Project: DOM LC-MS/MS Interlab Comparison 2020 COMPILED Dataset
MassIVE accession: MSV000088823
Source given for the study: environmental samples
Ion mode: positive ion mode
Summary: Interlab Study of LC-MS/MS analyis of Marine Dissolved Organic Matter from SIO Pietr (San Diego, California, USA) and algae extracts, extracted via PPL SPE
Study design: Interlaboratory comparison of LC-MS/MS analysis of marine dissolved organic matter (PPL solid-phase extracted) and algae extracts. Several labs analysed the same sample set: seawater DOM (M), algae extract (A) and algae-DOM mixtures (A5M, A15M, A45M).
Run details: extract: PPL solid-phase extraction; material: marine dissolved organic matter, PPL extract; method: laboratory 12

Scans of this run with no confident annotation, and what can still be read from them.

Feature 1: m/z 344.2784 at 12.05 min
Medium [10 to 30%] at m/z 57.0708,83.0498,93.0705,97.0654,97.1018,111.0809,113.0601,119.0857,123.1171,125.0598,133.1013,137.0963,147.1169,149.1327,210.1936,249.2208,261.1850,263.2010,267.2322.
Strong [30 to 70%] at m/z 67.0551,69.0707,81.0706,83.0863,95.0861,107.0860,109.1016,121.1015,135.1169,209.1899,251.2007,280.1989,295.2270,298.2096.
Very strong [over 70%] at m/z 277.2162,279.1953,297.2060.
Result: By mass alone: 135.1169 C10H15+, 123.1171 C9H15+, 119.0857 C9H11+, 113.0601 C6H9O2+, 111.0809 C7H11O+, 109.1016 C8H13+, 107.0860 C8H11+, 97.1018 C7H13+, 97.0654 C6H9O+, 95.0861 C7H11+, 93.0705 C7H9+, 83.0863 C6H11+, 83.0498 C5H7O+, 81.0706 C6H9+, 69.0707 C5H9+, 67.0551 C5H7+.

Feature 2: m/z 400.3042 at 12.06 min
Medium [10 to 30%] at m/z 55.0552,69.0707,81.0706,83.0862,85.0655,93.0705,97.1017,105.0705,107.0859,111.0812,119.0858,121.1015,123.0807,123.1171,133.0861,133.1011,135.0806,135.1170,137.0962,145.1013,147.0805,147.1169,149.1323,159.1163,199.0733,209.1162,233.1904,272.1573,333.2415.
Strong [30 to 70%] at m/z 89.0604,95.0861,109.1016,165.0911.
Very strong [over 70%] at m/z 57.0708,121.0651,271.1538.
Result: Tentative composition C22H42NO5+. Estimated probability 0.85.
Peak assignments: 165.0911 C10H13O2+ | 149.1323 C11H17+ | 147.1169 C11H15+ | 147.0805 C10H11O+ | 137.0962 C9H13O+ | 135.1170 C10H15+ | 123.1171 C9H15+ | 121.0651 C8H9O+ | 119.0858 C9H11+ | 111.0812 C7H11O+ | 109.1016 C8H13+ | 107.0859 C8H11+ | 105.0705 C8H9+ | 97.1017 C7H13+ | 95.0861 C7H11+ | 93.0705 C7H9+ | 85.0655 C5H9O+ | 83.0862 C6H11+ | 81.0706 C6H9+ | 69.0707 C5H9+ | 57.0708 C4H9+ | 55.0552 C4H7+

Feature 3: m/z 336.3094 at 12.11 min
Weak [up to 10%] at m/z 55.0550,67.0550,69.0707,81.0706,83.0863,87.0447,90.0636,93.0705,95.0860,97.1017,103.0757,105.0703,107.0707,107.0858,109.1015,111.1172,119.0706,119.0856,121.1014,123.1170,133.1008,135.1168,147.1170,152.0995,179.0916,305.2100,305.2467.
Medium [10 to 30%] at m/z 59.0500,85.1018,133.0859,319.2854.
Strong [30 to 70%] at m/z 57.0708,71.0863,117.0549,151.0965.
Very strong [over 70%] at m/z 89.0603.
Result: Likely Triethylene Glycol Monododecyl Ether, CCCCCCCCCCCCOCCOCCOCCO or a close isomer (C18H38O4, [M+NH4]+). Likely class: Organooxygen compounds. Estimated probability 0.76.
Peak assignments: 319.2854 C18H39O4+ loss of NH3 | 151.0965 C6H15O4+ loss of C12H27N | 123.1170 C9H15+ | 117.0549 C5H9O3+ | 109.1015 C8H13+ | 107.0858 C8H11+ | 107.0707 C4H11O3+ | 97.1017 C7H13+ | 95.0860 C7H11+ | 93.0705 C7H9+ | 87.0447 C4H7O2+ | 85.1018 C6H13+ | 83.0863 C6H11+ | 81.0706 C6H9+ | 71.0863 C5H11+ | 69.0707 C5H9+ | 59.0500 C3H7O+ | 57.0708 C4H9+
Possible structures for C18H38O4 [M+NH4]+ (probability): 0.76 Triethylene Glycol Monododecyl Ether, CCCCCCCCCCCCOCCOCCOCCO | 0.03 2-[2-[2-(10-methylundecoxy)ethoxy]ethoxy]ethanol, CC(C)CCCCCCCCCOCCOCCOCCO | 0.21 other

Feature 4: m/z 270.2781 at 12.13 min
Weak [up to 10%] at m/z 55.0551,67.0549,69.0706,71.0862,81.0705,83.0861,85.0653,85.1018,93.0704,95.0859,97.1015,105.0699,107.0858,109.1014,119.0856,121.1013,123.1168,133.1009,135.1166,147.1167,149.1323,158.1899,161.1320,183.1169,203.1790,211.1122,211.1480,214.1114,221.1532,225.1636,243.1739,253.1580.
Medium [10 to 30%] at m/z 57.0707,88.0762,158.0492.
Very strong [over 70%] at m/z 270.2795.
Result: Composition C17H36NO+; not identified further. A better scan would help confirm this. Estimated probability 0.93.
Peak assignments: 270.2795 C17H36NO+ precursor | 135.1166 C10H15+ loss of C7H21NO | 123.1168 C9H15+ loss of C8H21NO | 109.1014 C8H13+ loss of C9H23NO | 107.0858 C8H11+ loss of C9H25NO | 97.1015 C7H13+ loss of C10H23NO | 95.0859 C7H11+ loss of C10H25NO | 93.0704 C7H9+ loss of C10H27NO | 88.0762 C4H10NO+ loss of C13H26 | 85.1018 C6H13+ loss of C11H23NO | 85.0653 C5H9O+ loss of C12H27N | 83.0861 C6H11+ loss of C11H25NO | 81.0705 C6H9+ loss of C11H27NO | 71.0862 C5H11+ loss of C12H25NO | 69.0706 C5H9+ | 67.0549 C5H7+ | 57.0707 C4H9+ | 55.0551 C4H7+

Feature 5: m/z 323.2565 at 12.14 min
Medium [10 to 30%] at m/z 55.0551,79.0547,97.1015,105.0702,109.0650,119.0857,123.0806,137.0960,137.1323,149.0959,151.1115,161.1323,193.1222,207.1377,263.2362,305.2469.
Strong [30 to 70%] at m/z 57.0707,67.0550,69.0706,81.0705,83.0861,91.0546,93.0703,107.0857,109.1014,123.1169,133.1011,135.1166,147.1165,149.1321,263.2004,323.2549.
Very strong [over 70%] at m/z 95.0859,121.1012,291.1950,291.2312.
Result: Composition C20H35O3+; not identified further. Estimated probability 1.00.
Peak assignments: 161.1323 C12H17+ loss of C8H18O3 | 151.1115 C10H15O+ loss of C10H20O2 | 149.0959 C10H13O+ loss of C10H22O2 | 147.1165 C11H15+ loss of C9H20O3 | 137.1323 C10H17+ loss of C10H18O3 | 137.0960 C9H13O+ loss of C11H22O2 | 135.1166 C10H15+ loss of C10H20O3 | 123.1169 C9H15+ | 119.0857 C9H11+ | 109.1014 C8H13+ | 109.0650 C7H9O+ | 107.0857 C8H11+ | 105.0702 C8H9+ | 97.1015 C7H13+ | 95.0859 C7H11+ | 93.0703 C7H9+ | 91.0546 C7H7+ | 83.0861 C6H11+ | 81.0705 C6H9+ | 79.0547 C6H7+ | 69.0706 C5H9+ | 67.0550 C5H7+ | 57.0707 C4H9+ | 55.0551 C4H7+

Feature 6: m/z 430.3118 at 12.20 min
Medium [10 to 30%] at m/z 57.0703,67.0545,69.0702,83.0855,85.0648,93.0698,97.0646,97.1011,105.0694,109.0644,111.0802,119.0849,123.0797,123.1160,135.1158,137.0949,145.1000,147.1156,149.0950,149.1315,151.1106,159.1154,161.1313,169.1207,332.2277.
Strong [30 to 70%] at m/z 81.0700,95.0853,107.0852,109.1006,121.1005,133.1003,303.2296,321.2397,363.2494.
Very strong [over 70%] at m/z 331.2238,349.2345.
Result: By mass alone: 97.1011 C7H13+, 95.0853 C7H11+, 93.0698 C7H9+, 83.0855 C6H11+, 81.0700 C6H9+, 69.0702 C5H9+, 67.0545 C5H7+, 57.0703 C4H9+.

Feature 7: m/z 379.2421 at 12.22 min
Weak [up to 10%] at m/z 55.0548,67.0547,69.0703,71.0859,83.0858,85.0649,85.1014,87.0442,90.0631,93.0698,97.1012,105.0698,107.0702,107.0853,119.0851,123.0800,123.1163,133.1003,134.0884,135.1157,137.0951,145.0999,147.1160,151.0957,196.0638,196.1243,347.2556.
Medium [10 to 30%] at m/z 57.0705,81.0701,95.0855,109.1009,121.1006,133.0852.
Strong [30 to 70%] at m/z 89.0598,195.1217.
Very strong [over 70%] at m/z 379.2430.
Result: By mass alone: 107.0702 C4H11O3+, 105.0698 C8H9+, 97.1012 C7H13+, 95.0855 C7H11+, 93.0698 C7H9+, 89.0598 C4H9O2+, 87.0442 C4H7O2+, 85.1014 C6H13+, 85.0649 C5H9O+, 83.0858 C6H11+, 81.0701 C6H9+, 71.0859 C5H11+, 69.0703 C5H9+, 67.0547 C5H7+, 57.0705 C4H9+, 55.0548 C4H7+. Often a marker: 89.0598 (polyethylene glycol unit); isomers are possible.

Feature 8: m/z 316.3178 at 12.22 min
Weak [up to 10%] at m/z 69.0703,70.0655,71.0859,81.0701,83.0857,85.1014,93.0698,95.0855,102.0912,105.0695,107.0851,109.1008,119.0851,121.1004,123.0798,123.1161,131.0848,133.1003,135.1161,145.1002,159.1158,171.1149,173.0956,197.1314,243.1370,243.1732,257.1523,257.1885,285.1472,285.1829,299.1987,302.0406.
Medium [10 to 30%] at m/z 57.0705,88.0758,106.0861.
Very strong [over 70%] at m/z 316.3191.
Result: By mass alone: 95.0855 C7H11+, 93.0698 C7H9+, 88.0758 C4H10NO+, 85.1014 C6H13+, 83.0857 C6H11+, 81.0701 C6H9+, 71.0859 C5H11+, 70.0655 C4H8N+, 69.0703 C5H9+, 57.0705 C4H9+. Often a marker: 70.0655 (proline immonium); isomers are possible.

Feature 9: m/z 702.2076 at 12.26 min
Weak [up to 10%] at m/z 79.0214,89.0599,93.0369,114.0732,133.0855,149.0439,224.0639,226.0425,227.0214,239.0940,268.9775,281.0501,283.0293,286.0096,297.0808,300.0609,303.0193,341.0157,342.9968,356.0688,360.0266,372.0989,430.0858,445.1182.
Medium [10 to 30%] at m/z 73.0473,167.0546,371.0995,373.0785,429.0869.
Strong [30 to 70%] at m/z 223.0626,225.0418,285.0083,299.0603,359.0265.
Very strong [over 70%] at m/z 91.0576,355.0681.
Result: Reads as siloxane background ion. Estimated probability 0.95.

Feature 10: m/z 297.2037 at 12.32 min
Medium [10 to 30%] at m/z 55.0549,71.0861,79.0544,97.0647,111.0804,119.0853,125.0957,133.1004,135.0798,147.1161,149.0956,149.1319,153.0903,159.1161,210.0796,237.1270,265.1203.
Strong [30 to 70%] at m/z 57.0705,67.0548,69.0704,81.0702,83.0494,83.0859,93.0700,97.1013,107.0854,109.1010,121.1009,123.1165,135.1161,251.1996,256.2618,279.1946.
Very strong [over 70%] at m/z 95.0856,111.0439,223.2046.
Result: Losses from the precursor: H2O to 279.1946, CH2O2 to 251.1996, C2H2O3 to 223.2046. By mass alone: 97.1013 C7H13+, 95.0856 C7H11+, 93.0700 C7H9+, 83.0859 C6H11+, 83.0494 C5H7O+, 81.0702 C6H9+, 79.0544 C6H7+, 71.0861 C5H11+, 69.0704 C5H9+, 67.0548 C5H7+, 57.0705 C4H9+, 55.0549 C4H7+.

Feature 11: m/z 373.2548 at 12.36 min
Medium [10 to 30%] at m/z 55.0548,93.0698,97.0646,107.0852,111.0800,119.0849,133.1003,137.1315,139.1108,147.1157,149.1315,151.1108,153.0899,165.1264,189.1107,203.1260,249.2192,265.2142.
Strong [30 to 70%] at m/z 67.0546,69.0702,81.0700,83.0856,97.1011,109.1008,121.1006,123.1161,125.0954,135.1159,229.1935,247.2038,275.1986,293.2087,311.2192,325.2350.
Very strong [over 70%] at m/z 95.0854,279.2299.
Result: By mass alone: 97.1011 C7H13+, 95.0854 C7H11+, 93.0698 C7H9+, 83.0856 C6H11+, 81.0700 C6H9+, 69.0702 C5H9+, 67.0546 C5H7+, 55.0548 C4H7+.

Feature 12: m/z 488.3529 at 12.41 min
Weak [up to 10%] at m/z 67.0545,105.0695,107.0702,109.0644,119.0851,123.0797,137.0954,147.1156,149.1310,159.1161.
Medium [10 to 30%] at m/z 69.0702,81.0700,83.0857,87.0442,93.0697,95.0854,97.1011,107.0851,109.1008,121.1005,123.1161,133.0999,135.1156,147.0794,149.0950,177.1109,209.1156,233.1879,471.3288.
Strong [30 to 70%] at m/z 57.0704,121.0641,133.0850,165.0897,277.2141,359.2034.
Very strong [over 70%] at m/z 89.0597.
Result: Losses from the precursor: NH3 to 471.3288. By mass alone: 107.0702 C4H11O3+, 97.1011 C7H13+, 95.0854 C7H11+, 93.0697 C7H9+, 89.0597 C4H9O2+, 87.0442 C4H7O2+, 83.0857 C6H11+, 81.0700 C6H9+, 69.0702 C5H9+, 67.0545 C5H7+, 57.0704 C4H9+. Often a marker: 89.0597 (polyethylene glycol unit); isomers are possible.

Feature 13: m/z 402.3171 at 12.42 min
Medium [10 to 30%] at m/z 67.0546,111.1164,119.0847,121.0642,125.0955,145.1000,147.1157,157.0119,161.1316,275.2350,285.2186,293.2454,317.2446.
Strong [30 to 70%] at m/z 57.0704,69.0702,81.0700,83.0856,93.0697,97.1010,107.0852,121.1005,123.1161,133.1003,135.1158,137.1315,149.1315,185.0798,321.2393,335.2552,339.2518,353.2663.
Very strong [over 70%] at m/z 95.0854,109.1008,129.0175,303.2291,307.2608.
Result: By mass alone: 97.1010 C7H13+, 95.0854 C7H11+, 93.0697 C7H9+, 83.0856 C6H11+, 81.0700 C6H9+, 69.0702 C5H9+, 67.0546 C5H7+, 57.0704 C4H9+.

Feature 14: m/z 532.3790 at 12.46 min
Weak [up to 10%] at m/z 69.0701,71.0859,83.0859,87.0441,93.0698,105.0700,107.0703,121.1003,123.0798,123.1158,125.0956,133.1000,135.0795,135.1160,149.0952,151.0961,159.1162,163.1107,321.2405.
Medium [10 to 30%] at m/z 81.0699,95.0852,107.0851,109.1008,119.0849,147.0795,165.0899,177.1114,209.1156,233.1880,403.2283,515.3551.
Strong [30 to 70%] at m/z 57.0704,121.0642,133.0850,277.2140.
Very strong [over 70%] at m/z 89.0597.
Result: Losses from the precursor: NH3 to 515.3551. By mass alone: 107.0703 C4H11O3+, 105.0700 C8H9+, 93.0698 C7H9+, 89.0597 C4H9O2+, 87.0441 C4H7O2+, 83.0859 C6H11+, 81.0699 C6H9+, 71.0859 C5H11+, 69.0701 C5H9+, 57.0704 C4H9+. Often a marker: 89.0597 (polyethylene glycol unit); isomers are possible.

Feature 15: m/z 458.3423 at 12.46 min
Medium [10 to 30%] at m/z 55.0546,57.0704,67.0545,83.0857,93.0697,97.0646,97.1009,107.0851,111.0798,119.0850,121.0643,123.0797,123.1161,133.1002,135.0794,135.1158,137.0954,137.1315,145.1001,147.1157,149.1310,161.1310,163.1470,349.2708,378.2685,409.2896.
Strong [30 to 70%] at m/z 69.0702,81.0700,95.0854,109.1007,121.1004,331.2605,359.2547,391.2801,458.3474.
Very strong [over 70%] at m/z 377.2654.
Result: By mass alone: 95.0854 C7H11+, 93.0697 C7H9+, 83.0857 C6H11+, 81.0700 C6H9+, 69.0702 C5H9+, 67.0545 C5H7+, 57.0704 C4H9+, 55.0546 C4H7+.

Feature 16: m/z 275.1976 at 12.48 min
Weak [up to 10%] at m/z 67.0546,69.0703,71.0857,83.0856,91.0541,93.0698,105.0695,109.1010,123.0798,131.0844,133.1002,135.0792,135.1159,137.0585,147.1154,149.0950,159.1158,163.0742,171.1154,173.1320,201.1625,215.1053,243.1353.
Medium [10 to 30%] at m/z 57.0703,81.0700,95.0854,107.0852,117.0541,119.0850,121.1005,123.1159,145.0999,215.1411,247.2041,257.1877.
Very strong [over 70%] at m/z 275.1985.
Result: Tentative composition C13H27N2O4+.
